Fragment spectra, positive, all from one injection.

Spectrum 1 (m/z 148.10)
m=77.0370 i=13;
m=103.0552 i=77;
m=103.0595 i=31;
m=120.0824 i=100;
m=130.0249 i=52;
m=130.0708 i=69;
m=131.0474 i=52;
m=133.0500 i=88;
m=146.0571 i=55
Reads as inorganic or metal-containing ion. A better scan would help confirm this. (p = 0.78). It comes off at 211 s.

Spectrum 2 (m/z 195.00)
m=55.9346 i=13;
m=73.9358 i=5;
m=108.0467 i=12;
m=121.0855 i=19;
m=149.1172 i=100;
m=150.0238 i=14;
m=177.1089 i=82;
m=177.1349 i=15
Reads as inorganic or metal-containing ion. A better scan would help confirm this. (p = 0.78). It comes off at 209 s.

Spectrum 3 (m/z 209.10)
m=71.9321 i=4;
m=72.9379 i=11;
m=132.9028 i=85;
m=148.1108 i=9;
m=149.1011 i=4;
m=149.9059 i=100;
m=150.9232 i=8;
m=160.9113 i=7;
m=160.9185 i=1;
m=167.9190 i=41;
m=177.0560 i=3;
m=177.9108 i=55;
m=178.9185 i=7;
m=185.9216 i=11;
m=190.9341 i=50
Reads as inorganic or metal-containing ion. (p = 0.80). It comes off at 209 s.

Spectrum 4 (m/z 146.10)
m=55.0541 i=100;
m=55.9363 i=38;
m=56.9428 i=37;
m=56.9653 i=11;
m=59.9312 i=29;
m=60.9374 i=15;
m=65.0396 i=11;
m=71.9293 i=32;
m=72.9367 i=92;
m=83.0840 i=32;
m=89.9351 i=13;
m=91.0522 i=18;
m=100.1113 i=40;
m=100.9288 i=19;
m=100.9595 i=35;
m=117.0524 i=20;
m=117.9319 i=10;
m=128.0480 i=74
Reads as inorganic or metal-containing ion. A better scan would help confirm this. (p = 0.78). It comes off at 211 s.

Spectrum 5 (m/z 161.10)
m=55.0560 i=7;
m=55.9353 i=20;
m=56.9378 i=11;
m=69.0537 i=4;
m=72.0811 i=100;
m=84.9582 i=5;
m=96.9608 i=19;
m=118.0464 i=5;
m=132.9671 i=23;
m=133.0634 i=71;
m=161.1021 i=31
Reads as inorganic or metal-containing ion. A better scan would help confirm this. (p = 0.78) The spectrum may be mixed. It comes off at 209 s.

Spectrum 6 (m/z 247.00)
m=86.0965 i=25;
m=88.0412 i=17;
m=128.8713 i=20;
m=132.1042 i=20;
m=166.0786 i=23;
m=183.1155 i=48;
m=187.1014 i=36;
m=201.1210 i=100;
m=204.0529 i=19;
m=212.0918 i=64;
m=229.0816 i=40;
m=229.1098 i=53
Reads as inorganic or metal-containing ion. A better scan would help confirm this. (p = 0.78). It comes off at 210 s.

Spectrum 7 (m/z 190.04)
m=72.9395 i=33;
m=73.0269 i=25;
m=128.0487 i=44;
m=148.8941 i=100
Reads as inorganic or metal-containing ion. A better scan would help confirm this. (p = 0.78). It comes off at 210 s.

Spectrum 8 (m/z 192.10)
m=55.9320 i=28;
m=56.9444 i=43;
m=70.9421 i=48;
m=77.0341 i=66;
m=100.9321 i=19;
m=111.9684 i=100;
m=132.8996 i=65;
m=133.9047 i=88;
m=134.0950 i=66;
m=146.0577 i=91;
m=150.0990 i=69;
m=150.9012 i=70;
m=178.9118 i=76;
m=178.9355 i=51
Reads as inorganic or metal-containing ion. A better scan would help confirm this. (p = 0.78). It comes off at 208 s.

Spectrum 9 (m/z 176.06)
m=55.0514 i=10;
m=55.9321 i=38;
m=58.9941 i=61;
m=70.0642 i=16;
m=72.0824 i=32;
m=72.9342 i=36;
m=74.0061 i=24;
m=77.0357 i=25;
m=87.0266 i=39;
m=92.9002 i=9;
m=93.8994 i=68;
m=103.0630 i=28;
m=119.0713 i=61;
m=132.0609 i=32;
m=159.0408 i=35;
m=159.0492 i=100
Reads as inorganic or metal-containing ion. A better scan would help confirm this. (p = 0.78). It comes off at 210 s.

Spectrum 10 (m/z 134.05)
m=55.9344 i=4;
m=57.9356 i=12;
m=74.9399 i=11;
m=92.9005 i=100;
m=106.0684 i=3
Reads as inorganic or metal-containing ion. A better scan would help confirm this. (p = 0.78). It comes off at 208 s.

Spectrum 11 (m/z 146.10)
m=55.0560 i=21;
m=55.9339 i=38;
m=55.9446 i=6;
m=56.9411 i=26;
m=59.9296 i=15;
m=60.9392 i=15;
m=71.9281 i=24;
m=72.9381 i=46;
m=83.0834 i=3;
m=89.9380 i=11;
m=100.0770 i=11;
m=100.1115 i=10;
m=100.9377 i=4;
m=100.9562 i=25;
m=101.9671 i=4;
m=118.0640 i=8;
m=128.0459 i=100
Reads as inorganic or metal-containing ion. A better scan would help confirm this. (p = 0.78). It comes off at 208 s.

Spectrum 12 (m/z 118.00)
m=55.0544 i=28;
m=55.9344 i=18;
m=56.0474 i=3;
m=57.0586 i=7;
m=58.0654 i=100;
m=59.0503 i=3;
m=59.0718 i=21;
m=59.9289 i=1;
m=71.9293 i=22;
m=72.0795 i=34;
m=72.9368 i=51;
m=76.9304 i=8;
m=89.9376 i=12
Reads as inorganic or metal-containing ion. A better scan would help confirm this. (p = 0.78). It comes off at 211 s.

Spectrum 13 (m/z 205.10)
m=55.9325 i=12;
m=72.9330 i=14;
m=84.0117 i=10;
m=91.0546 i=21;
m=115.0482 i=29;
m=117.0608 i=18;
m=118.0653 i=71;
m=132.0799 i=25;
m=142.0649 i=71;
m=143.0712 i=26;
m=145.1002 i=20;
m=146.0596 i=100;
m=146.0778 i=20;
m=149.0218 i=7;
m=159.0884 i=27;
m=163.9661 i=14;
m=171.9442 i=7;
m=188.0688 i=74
Low-mass fragments fit 91.0546 C7H7+. Possible markers: 91.0546 (benzyl or tropylium). Formula: undetermined. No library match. The spectrum may be mixed. It comes off at 209 s.

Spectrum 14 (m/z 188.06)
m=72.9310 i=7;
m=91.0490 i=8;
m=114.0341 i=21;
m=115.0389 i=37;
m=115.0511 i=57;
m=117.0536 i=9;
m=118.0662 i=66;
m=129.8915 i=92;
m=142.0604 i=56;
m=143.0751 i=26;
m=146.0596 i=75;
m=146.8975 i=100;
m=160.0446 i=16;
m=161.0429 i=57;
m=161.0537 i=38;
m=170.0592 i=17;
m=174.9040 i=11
Reads as inorganic or metal-containing ion. A better scan would help confirm this. (p = 0.78). It comes off at 210 s.

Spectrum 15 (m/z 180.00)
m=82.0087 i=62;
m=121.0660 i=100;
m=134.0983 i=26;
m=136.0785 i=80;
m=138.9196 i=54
Reads as inorganic or metal-containing ion. A better scan would help confirm this. (p = 0.78). It comes off at 209 s.

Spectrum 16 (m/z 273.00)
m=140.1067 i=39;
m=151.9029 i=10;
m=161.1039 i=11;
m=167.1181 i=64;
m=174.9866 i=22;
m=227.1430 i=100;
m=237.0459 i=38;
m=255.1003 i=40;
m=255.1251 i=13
Reads as inorganic or metal-containing ion. A better scan would help confirm this. (p = 0.78). It comes off at 210 s.

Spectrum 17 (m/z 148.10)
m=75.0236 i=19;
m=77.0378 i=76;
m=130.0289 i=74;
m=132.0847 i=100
Reads as inorganic or metal-containing ion. A better scan would help confirm this. (p = 0.78). It comes off at 208 s.

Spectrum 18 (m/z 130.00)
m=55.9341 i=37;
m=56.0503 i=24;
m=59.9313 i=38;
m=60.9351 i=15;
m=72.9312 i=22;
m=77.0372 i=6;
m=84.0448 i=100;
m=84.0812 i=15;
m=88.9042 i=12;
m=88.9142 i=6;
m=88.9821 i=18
Reads as inorganic or metal-containing ion. (p = 0.80). It comes off at 209 s.

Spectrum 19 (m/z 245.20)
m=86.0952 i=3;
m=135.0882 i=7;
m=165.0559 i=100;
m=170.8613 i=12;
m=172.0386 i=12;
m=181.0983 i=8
Reads as inorganic or metal-containing ion. A better scan would help confirm this. (p = 0.78). It comes off at 209 s.

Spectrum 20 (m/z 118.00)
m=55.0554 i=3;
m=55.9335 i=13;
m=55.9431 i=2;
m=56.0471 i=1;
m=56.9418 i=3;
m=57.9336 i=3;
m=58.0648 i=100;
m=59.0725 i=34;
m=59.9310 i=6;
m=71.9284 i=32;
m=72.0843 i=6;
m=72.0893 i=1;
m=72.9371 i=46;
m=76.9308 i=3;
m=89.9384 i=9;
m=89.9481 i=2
Reads as inorganic or metal-containing ion. (p = 0.80). It comes off at 209 s.

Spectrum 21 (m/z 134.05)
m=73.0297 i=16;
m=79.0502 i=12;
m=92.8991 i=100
Reads as inorganic or metal-containing ion. A better scan would help confirm this. (p = 0.78). It comes off at 211 s.

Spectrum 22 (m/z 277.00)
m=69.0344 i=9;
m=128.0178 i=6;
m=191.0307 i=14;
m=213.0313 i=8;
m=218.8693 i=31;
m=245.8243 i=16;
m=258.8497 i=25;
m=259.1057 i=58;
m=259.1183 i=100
Reads as inorganic or metal-containing ion. A better scan would help confirm this. (p = 0.78). It comes off at 209 s.

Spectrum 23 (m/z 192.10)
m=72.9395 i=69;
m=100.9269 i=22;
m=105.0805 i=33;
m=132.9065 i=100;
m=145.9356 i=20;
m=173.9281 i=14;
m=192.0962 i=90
Reads as inorganic or metal-containing ion. A better scan would help confirm this. (p = 0.78) The spectrum may be mixed. It comes off at 211 s.

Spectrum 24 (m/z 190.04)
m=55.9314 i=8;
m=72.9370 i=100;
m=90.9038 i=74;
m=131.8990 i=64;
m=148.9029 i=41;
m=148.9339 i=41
Reads as inorganic or metal-containing ion. (p = 0.80). It comes off at 208 s.

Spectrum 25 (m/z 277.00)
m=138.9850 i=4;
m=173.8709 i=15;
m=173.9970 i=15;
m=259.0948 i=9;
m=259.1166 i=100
Reads as inorganic or metal-containing ion. A better scan would help confirm this. (p = 0.78). It comes off at 212 s.

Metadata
Organism: Mus musculus
Instrument: ABI Sciex 5600 TripleTOF
Study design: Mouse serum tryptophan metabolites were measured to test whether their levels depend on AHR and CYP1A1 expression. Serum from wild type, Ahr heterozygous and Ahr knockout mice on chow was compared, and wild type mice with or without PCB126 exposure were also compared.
Genotype: Ahr heterozygous (Ahr+/-)
Material: serum
Treatment: none (chow diet)
Run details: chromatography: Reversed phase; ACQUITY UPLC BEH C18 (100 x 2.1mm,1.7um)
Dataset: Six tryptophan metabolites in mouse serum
